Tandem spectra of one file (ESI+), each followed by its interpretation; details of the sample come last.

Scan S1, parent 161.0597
146.0362:999[C9H6O2+•] 161.0598:914[C10H9O2+ precursor] 143.0855:548 105.0702:293[C8H9+] 119.0857:227 128.0621:129 133.0649:96[C9H9O+] 115.0544:56[C9H7+] 118.0415:55 133.1012:51 103.0546:43[C8H7+] 69.0342:32 91.0547:22 131.0491:20
-> Tentatively 2-Methoxycinnamic acid, COc1ccccc1C=CC(=O)O (C10H10O3, [M+H-H2O]+). Likely class: Cinnamic acids and derivatives. (p = 0.62). Elutes at 4.6 min.
Candidates for C10H10O3 [M+H-H2O]+, with the chance of each: 0.62 2-Methoxycinnamic acid, COc1ccccc1C=CC(=O)O | 0.08 Coniferyl aldehyde, COc1cc(C=CC=O)ccc1O | 0.03 2-ethenyl-6-methoxybenzoic acid, C=Cc1cccc(OC)c1C(=O)O | 0.03 3-(methoxymethylidene)-1-benzofuran-2-ol, COC=C1c2ccccc2OC1O | 0.24 not listed

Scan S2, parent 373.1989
373.1983:999[C20H30NaO5+ precursor] 311.1982:492[C19H28NaO2+] 329.2087:466[C19H30NaO3+] 177.0548:366[C10H9O3+] 178.0580:353 179.0602:300 332.0975:142 137.0598:136[C8H9O2+] 146.0316:111 145.0287:85[C9H5O2+] 138.0632:58 315.1559:57 257.1509:50[C15H22NaO2+] 180.0629:48
-> Tentative composition C20H30NaO5+. (p = 0.83). Elutes at 4.7 min.

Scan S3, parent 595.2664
595.2676:999[C35H40NaO7+ precursor] 257.1510:231[C15H22NaO2+] 401.2083:193[C25H30NaO3+] 119.0862:168[C9H11+] 445.1985:153[C26H30NaO5+] 239.1416:144[C15H20NaO+] 361.1045:124[C20H18NaO5+] 407.2210:95 427.1903:90 577.2578:85[C35H38NaO6+] 159.1175:70[C12H15+] 340.8837:48 91.9187:47 133.1019:47[C10H13+]
-> Tentative composition C35H40NaO7+. (p = 0.64). Elutes at 4.7 min.
Candidates for C35H40O7 [M+Na]+, with the chance of each: 0.29 Demethoxybisabolocurcumin Ether, COc1cc(C=CC(O)=CC(=O)C=Cc2ccc(O)cc2)ccc1OC1C=C(C)C(O)CC1C(C)CC(=O)C=C(C)C | 0.03 COc1cc(C=CC(=O)C=C(O)C=Cc2ccc(OC3C=C(C)C(O)CC3C(C)CC(=O)C=C(C)C)cc2)ccc1O | 0.68 not listed

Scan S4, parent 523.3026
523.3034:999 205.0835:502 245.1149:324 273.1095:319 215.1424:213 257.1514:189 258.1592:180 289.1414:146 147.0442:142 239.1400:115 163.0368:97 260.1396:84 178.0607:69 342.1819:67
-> Not annotated. Elutes at 4.7 min.

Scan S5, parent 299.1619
299.1619:999[C17H24NaO3+ precursor] 175.0753:312[C11H11O2+] 145.1011:261[C11H13+] 239.1410:258[C15H20NaO+] 83.0496:133[C5H7O+] 267.1026:114 258.1542:95 143.0491:69[C10H7O+] 235.0751:52 119.0855:50[C9H11+] 157.1015:50[C12H13+] 105.0705:48[C8H9+] 239.1064:47 199.1476:44[C15H19+]
-> Tentative composition C17H24NaO3+. (p = 0.75). Elutes at 4.7 min.
Candidates for C17H24O3 [M+Na]+, with the chance of each: 0.13 CC(=O)OC1CC2C(C)CC(=O)C(=C(C)C)C2C=C1C | 0.07 Sugeonyl acetate, CC(=O)OC1C2=C(C)C(=O)CC23C(C)CCC1C3(C)C | 0.80 not listed

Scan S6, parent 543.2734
199.0754:999[C13H11O2+] 121.1014:983[C9H13+] 349.1431:947[C22H21O4+] 119.0858:874[C9H11+] 251.0702:727[C16H11O3+] 309.1121:554[C19H17O4+] 147.0441:425[C9H7O2+] 177.0544:236[C10H9O3+] 225.0911:224[C15H13O2+] 83.0498:208[C5H7O+] 107.0494:171[C7H7O+] 145.0285:134[C9H5O2+] 217.1588:118[C15H21O+] 121.0290:97[C7H5O2+]
-> Tentative composition C34H39O6+. (p = 0.56). Elutes at 4.7 min.
Candidates for C34H38O6 [M+H]+, with the chance of each: 0.37 Didemethoxybisabolocurcumin Ether, CC(C)=CC(=O)CC(C)C1CC(O)C(C)=CC1Oc1ccc(C=CC(O)=CC(=O)C=Cc2ccc(O)cc2)cc1 | 0.04 CC(C)=CC(=O)CC(C)C1CC(O)C(C)=CC1Oc1ccc(C=CC(=O)CC(=O)C=Cc2ccc(O)cc2)cc1 | 0.59 not listed

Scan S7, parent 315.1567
315.1568:999[C17H24NaO4+ precursor] 233.1172:261[C14H17O3+] 215.1067:165[C14H15O2+] 109.1016:126[C8H13+] 297.1839:99 83.0498:87[C5H7O+] 187.1122:58[C13H15O+] 119.0496:51[C8H7O+] 151.0756:43[C9H11O2+] 159.1173:35[C12H15+] 147.1172:33[C11H15+] 119.0857:32[C9H11+] 125.0602:32[C7H9O2+] 131.0857:28[C10H11+]
-> Tentative composition C17H24NaO4+. (p = 0.79). Elutes at 4.7 min.

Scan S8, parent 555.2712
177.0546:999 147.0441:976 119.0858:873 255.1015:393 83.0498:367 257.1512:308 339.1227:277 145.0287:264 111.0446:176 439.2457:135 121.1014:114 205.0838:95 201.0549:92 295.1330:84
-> Tentative formulas, best first: C33H40NaO6+ (100% of fragment height); C30H39N2O8+ (92% of fragment height). Fragments with one fitting formula: 121.1014 C9H13+, 119.0858 C9H11+, 111.0446 C6H7O2+, 83.0498 C5H7O+. Elutes at 4.7 min.

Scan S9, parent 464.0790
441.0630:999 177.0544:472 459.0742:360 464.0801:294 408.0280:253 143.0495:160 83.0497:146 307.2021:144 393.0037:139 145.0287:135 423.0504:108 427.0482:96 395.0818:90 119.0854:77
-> Fragments with one fitting formula: 119.0854 C9H11+, 83.0497 C5H7O+. Elutes at 4.7 min.

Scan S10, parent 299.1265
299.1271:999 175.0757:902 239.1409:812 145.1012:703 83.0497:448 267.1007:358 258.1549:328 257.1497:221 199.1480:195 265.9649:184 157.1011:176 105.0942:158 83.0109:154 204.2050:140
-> Precursor loses CH4O to 267.1007. Fragments with one fitting formula: 157.1011 C12H13+, 145.1012 C11H13+, 83.0497 C5H7O+. Elutes at 4.7 min.

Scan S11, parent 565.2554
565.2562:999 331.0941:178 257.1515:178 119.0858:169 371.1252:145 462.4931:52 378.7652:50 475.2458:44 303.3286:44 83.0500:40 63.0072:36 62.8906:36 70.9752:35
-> Tentative formulas, best first: C34H38NaO6+ (62% of fragment height). Fragments with one fitting formula: 119.0858 C9H11+. Elutes at 4.8 min.

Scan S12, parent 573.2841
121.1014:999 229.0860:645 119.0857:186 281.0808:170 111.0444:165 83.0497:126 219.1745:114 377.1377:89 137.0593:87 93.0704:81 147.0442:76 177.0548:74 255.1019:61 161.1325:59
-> Tentative formulas, best first: C35H41O7+ (92% of fragment height). Assuming C35H41O7+: assigned ions: 377.1377 C23H21O5+, 281.0808 C17H13O4+, 255.1019 C16H15O3+, 229.0860 C14H13O3+, 219.1745 C15H23O+, 177.0548 C10H9O3+, 161.1325 C12H17+, 147.0442 C9H7O2+, 137.0593 C8H9O2+, 121.1014 C9H13+, 119.0857 C9H11+, 111.0444 C6H7O2+, 93.0704 C7H9+, 83.0497 C5H7O+. Elutes at 4.8 min.

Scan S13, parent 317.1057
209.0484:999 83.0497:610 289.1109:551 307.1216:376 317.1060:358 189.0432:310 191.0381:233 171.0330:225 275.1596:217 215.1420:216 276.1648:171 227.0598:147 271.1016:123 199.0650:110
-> Precursor loses CO to 289.1109, CH2O2 to 271.1016. Fragments with one fitting formula: 83.0497 C5H7O+. Elutes at 4.8 min.

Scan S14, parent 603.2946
121.1014:999[C9H13+] 259.0965:470[C15H15O4+] 111.0444:213[C6H7O2+] 137.0599:195[C8H9O2+] 83.0498:153[C5H7O+] 119.0858:147[C9H11+] 271.0970:116[C16H15O4+] 407.1498:116[C24H23O6+] 93.0704:110[C7H9+] 201.0543:102[C12H9O3+] 219.1748:97[C15H23O+] 177.0548:95[C10H9O3+] 285.1122:61[C17H17O4+] 283.0960:58[C17H15O4+]
-> C36H43O8+; most likely C36H42O8 as [M+H]+. No structure assigned. Likely class: Diarylheptanoids. (p = 0.83). Elutes at 4.8 min.
Candidates for C36H42O8 [M+H]+, with the chance of each: 0.15 Bisabolocurcumin Ether, COc1cc(C=CC(=O)C=C(O)C=Cc2ccc(OC3C=C(C)C(O)CC3C(C)CC(=O)C=C(C)C)c(OC)c2)ccc1O | 0.12 Terpecurcumin d, COc1cc(C=CC(=O)C=C(O)C=Cc2ccc(OC3CC(C(C)CC(=O)C=C(C)C)C=CC3(C)O)c(OC)c2)ccc1O | 0.09 Terpecurcumin f, COc1cc(C=CC(=O)C=C(O)C=Cc2ccc(OC3(C)C=CC(C(C)CC(=O)C=C(C)C)CC3O)c(OC)c2)ccc1O | 0.64 not listed

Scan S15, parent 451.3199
83.0497:999[C5H7O+] 119.0854:313[C9H11+] 257.1512:179 177.0548:139[C10H9O3+] 237.1642:133[C18H21+] 317.2258:125[C24H29+] 353.2480:124[C24H33O2+] 255.1743:119[C18H23O+] 135.0796:111 109.1015:111[C8H13+] 335.2368:96[C24H31O+] 239.1412:82 121.1013:80[C9H13+] 217.1578:71
-> Tentative composition C30H43O3+. (p = 0.55). Elutes at 4.8 min.

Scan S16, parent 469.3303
83.0498:999[C5H7O+] 119.0860:222[C9H11+] 317.2260:141 237.1648:132[C18H21+] 135.0805:122[C9H11O+] 335.2378:113[C24H31O+] 177.0550:111[C10H9O3+] 235.1481:99[C18H19+] 255.1736:77 215.1432:74[C15H19O+] 209.1331:69[C16H17+] 206.8404:60 312.8938:56 161.8949:56
-> Tentative composition C30H45O4+. (p = 0.75). Elutes at 4.8 min.

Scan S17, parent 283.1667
283.1667:999[C17H24NaO2+ precursor] 175.1093:242[C10H16NaO+] 131.0469:189[C7H8NaO+] 119.0857:24[C9H11+] 83.0498:14[C5H7O+] 117.0702:9 140.9878:8 189.0056:8 272.7939:7 149.0559:7 203.1517:7 73.9054:7 123.1190:6
-> Tentative composition C17H24NaO2+. (p = 0.75). Elutes at 4.9 min.

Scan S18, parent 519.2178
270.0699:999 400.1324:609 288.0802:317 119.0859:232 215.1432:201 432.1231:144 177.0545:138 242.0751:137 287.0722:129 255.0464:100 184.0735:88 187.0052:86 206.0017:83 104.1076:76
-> Tentative formulas, best first: C22H35N2O12+ (85% of fragment height). Assuming C22H35N2O12+: fragments: 287.0722 C7H15N2O10+, 255.0464 C6H11N2O9+, 215.1432 C15H19O+, 177.0545 C10H9O3+, 119.0859 C9H11+, 104.1076 C5H14NO+. Elutes at 4.9 min.

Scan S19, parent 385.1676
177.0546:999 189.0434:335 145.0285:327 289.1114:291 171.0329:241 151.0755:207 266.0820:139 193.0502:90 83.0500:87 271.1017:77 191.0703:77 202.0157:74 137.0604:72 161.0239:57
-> Fragments with one fitting formula: 137.0604 C8H9O2+, 83.0500 C5H7O+. Elutes at 4.9 min.

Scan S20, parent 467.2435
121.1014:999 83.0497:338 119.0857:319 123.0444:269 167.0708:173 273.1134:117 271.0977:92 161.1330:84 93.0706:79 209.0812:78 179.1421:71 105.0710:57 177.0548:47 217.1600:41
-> Fragments with one fitting formula: 161.1330 C12H17+, 123.0444 C7H7O2+, 121.1014 C9H13+, 119.0857 C9H11+, 93.0706 C7H9+, 83.0497 C5H7O+. Elutes at 4.9 min.

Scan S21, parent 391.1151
391.1148:999[C21H20NaO6+ precursor] 149.0232:473[C8H5O3+] 293.1897:351 83.0497:218[C5H7O+] 71.0863:122[C5H11+] 57.0707:95[C4H9+] 167.0347:87[C8H7O4+] 119.0855:81[C9H11+] 314.0515:70 202.1632:65 123.0959:62 196.8291:62 224.2516:60
-> Tentatively curcumin, COc1cc(C=CC(=O)CC(=O)C=Cc2ccc(O)c(OC)c2)ccc1O (C21H20O6, [M+Na]+). (p = 0.67). Elutes at 4.9 min.
Candidates for C21H20O6 [M+Na]+, with the chance of each: 0.67 curcumin, COc1cc(C=CC(=O)CC(=O)C=Cc2ccc(O)c(OC)c2)ccc1O | 0.33 not listed

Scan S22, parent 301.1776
83.0497:999[C5H7O+] 241.1562:526[C15H22NaO+] 301.1773:463[C17H26NaO3+ precursor] 93.0705:326[C7H9+] 109.1014:284[C8H13+] 260.1709:248 83.0108:154[C2H4NaO2+] 119.0859:127[C9H11+] 105.0703:87[C8H9+] 203.1432:76[C14H19O+] 55.0550:75[C4H7+] 189.1638:73[C14H21+] 147.1174:57[C11H15+] 245.1535:55[C16H21O2+]
-> Tentative composition C17H26NaO3+. (p = 0.80). Elutes at 4.9 min.

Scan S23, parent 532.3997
119.0858:999[C9H11+] 217.1582:169[C15H21O+] 83.0497:113[C5H7O+] 329.2665:70 77.0509:68 324.7204:59 147.0443:56[C9H7O2+]
-> Tentative composition C32H54NO5+. This ion alone may not settle the call. (p = 0.61). Elutes at 4.9 min.

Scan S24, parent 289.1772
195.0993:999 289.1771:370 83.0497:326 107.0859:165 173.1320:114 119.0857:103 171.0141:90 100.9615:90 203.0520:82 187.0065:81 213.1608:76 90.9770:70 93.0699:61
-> Fragments with one fitting formula: 119.0857 C9H11+, 107.0859 C8H11+, 93.0699 C7H9+, 83.0497 C5H7O+. Elutes at 5.0 min.

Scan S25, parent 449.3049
83.0497:999[C5H7O+] 119.0859:467[C9H11+] 121.1016:455[C9H13+] 189.0911:399[C12H13O2+] 253.1589:261[C18H21O+] 339.1590:206 107.0495:205[C7H7O+] 271.0968:179 295.1691:152[C20H23O2+] 111.0445:103[C6H7O2+] 105.0702:86[C8H9+] 273.1119:73 147.0436:62[C9H7O2+] 363.3753:59
-> Tentative composition C30H41O3+. (p = 0.77). Elutes at 5.0 min.

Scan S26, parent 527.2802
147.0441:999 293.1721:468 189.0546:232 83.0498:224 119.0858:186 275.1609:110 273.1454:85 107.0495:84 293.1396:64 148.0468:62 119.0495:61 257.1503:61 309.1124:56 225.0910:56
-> Fragments with one fitting formula: 119.0858 C9H11+, 107.0495 C7H7O+, 83.0498 C5H7O+. Elutes at 5.0 min.

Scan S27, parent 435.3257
119.0858:999[C9H11+] 83.0496:373[C5H7O+] 177.0551:103 308.2238:72 147.0440:72[C9H7O2+] 121.1011:62[C9H13+] 159.1161:58[C12H15+] 133.1012:52[C10H13+] 77.0571:50 50.9864:44
-> Tentative composition C30H43O2+. (p = 0.78). Elutes at 5.0 min.
Candidates, with the chance of each: 0.17 Cc1cccc(C)c1CCC(=O)C1CCC2C3CC=C4CC(O)CCC4(C)C3CCC12C as [M+H]+ | 0.06 Balsaminol c, CC(C)=CC(=O)CC(C)C1CCC2(C)C3C(=O)C=C4C(CCC(O)C4(C)CO)C3(C)CCC12C as [M+H-2H2O]+ | 0.03 CC12CCC3c4cc5c(cc4CCC3C1CCC2O)C1CCC2(C)C(O)CCC2C1CC5 as [M+H]+ | 0.74 not listed

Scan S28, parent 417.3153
119.0858:999[C9H11+] 83.0498:131[C5H7O+] 149.0963:108[C10H13O+] 417.3138:94[C30H41O+ precursor] 145.1014:65[C11H13+] 123.1171:51[C9H15+] 255.2096:30 133.1013:27 319.2408:24 308.2047:24 185.1319:23 105.0701:22 171.1165:20
-> Tentative composition C30H41O+. (p = 0.57). Elutes at 5.1 min.

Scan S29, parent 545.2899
119.0857:999[C9H11+] 111.0444:867[C6H7O2+] 147.0441:704[C9H7O2+] 107.0496:453[C7H7O+] 231.1016:349[C14H15O3+] 311.1279:343[C19H19O4+] 59.0612:188 135.0805:175[C9H11O+] 217.1589:137[C15H21O+] 129.0550:88[C6H9O3+] 83.0497:87[C5H7O+] 351.1584:73[C22H23O4+] 205.0863:60[C12H13O3+] 121.1015:55[C9H13+]
-> Tentative composition C34H41O6+. This ion alone may not settle the call. (p = 0.64). Elutes at 5.1 min.

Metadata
Study organism: Homo sapiens
Instrument: Q Exactive
Study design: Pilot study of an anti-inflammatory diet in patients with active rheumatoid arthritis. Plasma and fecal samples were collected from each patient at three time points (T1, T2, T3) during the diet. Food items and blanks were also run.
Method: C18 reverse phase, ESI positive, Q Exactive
Extract: methanol-water (1:1)
Study: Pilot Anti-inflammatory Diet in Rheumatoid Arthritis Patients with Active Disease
